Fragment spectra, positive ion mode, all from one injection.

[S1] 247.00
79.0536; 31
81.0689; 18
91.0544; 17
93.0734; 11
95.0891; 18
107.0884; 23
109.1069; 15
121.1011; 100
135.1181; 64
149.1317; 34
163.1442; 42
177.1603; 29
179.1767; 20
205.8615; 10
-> Reads as inorganic or metal-containing ion. This scan alone may not settle the call. RT 901 s.

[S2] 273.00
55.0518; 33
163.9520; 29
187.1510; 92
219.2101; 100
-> Reads as inorganic or metal-containing ion. This scan alone may not settle the call. RT 901 s.

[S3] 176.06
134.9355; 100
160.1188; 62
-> Reads as inorganic or metal-containing ion. This scan alone may not settle the call. RT 902 s.

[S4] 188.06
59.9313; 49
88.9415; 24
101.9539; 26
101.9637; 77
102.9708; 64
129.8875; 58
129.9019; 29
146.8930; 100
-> Reads as inorganic or metal-containing ion. This scan alone may not settle the call. RT 902 s.

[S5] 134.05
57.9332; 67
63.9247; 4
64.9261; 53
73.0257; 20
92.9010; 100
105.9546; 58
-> Reads as inorganic or metal-containing ion. RT 902 s.

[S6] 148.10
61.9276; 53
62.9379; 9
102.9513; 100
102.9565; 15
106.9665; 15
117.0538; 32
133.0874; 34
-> Reads as inorganic or metal-containing ion. This scan alone may not settle the call. RT 902 s.

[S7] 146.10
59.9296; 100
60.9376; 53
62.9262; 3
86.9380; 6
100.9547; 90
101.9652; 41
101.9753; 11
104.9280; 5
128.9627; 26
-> Reads as inorganic or metal-containing ion. RT 902 s.

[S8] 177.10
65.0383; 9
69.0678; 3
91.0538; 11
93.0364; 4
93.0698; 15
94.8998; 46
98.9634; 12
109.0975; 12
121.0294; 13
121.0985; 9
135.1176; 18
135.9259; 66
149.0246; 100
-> Small ions: 93.0698 C7H9+, 91.0538 C7H7+, 65.0383 C5H5+. RT 903 s.

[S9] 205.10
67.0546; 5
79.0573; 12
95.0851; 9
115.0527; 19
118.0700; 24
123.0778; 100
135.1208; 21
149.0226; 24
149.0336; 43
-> Small ions: 95.0851 C7H11+, 67.0546 C5H7+. RT 903 s.

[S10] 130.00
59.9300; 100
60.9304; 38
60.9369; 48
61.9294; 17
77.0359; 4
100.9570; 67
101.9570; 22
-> Reads as inorganic or metal-containing ion. RT 903 s.

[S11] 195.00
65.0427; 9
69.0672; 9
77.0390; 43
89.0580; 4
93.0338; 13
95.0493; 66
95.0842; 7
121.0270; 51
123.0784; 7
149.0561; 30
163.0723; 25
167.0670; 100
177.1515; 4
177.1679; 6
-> Not annotated. RT 903 s.

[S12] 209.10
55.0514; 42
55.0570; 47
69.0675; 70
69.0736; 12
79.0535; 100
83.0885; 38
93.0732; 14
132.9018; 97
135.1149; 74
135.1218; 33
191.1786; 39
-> Reads as inorganic or metal-containing ion. This scan alone may not settle the call. RT 903 s.

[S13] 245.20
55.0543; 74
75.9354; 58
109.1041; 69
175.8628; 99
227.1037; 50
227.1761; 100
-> Reads as inorganic or metal-containing ion. This scan alone may not settle the call. RT 904 s.

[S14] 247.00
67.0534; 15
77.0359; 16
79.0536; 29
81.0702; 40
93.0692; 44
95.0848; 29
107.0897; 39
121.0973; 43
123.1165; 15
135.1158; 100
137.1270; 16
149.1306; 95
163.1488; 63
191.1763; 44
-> Reads as inorganic or metal-containing ion. This scan alone may not settle the call. RT 904 s.

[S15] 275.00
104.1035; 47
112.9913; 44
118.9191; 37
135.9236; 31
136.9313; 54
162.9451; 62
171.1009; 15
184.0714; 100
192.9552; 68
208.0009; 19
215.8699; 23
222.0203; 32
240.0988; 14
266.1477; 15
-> No confident match or formula. RT 904 s.

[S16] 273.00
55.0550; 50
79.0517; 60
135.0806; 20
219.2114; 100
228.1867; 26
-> Reads as inorganic or metal-containing ion. This scan alone may not settle the call. RT 904 s.

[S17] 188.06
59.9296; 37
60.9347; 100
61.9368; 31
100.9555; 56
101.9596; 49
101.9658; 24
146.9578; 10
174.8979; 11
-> Reads as inorganic or metal-containing ion. RT 904 s.

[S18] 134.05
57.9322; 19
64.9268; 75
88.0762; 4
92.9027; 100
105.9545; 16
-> Reads as inorganic or metal-containing ion. RT 905 s.

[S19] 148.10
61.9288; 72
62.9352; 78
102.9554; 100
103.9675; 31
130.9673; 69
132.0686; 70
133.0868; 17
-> Reads as inorganic or metal-containing ion. This scan alone may not settle the call. RT 905 s.

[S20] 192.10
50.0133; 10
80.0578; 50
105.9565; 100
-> Reads as inorganic or metal-containing ion. This scan alone may not settle the call. RT 905 s.

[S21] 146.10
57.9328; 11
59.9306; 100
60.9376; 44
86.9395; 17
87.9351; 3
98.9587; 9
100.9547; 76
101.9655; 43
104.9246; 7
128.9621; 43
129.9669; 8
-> Reads as inorganic or metal-containing ion. RT 905 s.

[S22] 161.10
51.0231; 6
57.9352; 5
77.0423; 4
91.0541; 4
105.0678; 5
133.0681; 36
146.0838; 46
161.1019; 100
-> No confident match or formula. RT 905 s.

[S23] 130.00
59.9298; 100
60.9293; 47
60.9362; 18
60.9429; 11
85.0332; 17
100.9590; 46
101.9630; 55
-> Reads as inorganic or metal-containing ion. RT 906 s.

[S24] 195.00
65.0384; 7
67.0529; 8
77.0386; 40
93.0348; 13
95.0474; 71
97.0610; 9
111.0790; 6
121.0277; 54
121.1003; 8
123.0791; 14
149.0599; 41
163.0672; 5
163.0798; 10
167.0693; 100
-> Unassigned. RT 906 s.

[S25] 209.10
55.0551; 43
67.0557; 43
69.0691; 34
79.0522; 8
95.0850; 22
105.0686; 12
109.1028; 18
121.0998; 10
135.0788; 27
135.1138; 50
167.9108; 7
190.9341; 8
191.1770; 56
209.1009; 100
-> Reads as inorganic or metal-containing ion. This scan alone may not settle the call. RT 906 s.

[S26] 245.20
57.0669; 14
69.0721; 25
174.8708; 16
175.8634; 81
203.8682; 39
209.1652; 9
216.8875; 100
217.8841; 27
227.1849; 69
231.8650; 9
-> Reads as inorganic or metal-containing ion. RT 906 s.

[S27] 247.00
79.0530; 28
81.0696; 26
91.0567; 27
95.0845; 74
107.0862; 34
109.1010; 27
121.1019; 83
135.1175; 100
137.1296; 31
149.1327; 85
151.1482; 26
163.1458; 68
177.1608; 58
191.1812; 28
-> Reads as inorganic or metal-containing ion. This scan alone may not settle the call. RT 906 s.

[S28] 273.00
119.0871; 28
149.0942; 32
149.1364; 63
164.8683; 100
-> Reads as inorganic or metal-containing ion. This scan alone may not settle the call. RT 906 s.

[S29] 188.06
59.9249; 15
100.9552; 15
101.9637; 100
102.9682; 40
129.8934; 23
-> Reads as inorganic or metal-containing ion. RT 907 s.

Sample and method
Organism or sample type: Mus musculus
Acquired on: ABI Sciex 5600 TripleTOF
Treatment: none (chow diet)
Genotype: Ahr heterozygous (Ahr+/-)
Material: serum
Sample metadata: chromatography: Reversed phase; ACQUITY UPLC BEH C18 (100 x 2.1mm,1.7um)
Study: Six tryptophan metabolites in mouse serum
